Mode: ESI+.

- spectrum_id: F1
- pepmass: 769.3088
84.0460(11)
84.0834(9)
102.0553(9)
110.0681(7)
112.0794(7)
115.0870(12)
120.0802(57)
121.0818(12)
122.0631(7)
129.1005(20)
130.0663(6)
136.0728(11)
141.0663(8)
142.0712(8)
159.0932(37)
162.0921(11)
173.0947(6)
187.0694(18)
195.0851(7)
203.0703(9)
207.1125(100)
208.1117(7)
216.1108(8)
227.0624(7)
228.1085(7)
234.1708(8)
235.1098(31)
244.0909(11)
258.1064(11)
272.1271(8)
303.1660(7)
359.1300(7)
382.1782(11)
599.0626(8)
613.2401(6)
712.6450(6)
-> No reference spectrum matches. No formula scored well. Fragments with one fitting formula: 115.0870 C5H11N2O+, 102.0553 C4H8NO2+. Observed at 316 s.

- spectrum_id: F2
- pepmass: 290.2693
88.0721(10)
218.8738(6)
242.2058(5)
242.2482(100) = C15H32NO+ (CH4O2 lost)
243.2522(12)
247.0862(9)
272.2561(10) = C16H34NO2+ (H2O lost)
290.2664(15) = precursor
-> Ion formula probably C16H36NO3+. This scan alone may not settle the call. Observed at 318 s.

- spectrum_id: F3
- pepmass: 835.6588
99.0369(3)
124.9975(4)
146.9802(8)
184.0730(100)
185.0760(6)
650.4913(3)
650.5773(8)
651.6157(4)
652.5004(4)
652.6041(15)
653.6147(7)
774.5636(6)
775.5748(4)
776.5220(3)
776.5954(11) = C44H84NNaO6P+ (C3H9N lost)
777.6025(8) = C45H87NaO6P+ (C2H6N2 lost)
833.6492(5)
835.6567(6)
-> Ion formula probably C47H93N2NaO6P+. This scan alone may not settle the call. Observed at 513 s.

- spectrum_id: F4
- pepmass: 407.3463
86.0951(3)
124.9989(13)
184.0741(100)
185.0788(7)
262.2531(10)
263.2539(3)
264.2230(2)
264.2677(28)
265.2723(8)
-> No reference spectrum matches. Formula candidates: C21H47N2O5+ 0.12. Observed at 542 s.

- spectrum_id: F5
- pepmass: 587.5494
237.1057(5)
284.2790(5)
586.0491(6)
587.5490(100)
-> Ion formula probably C36H72N2NaO2+. Another ion of the same compound would help confirm this. Observed at 680 s.

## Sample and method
Mass spectrometer: maXis
Run type: blank
Title: S aureus infection biomarkers
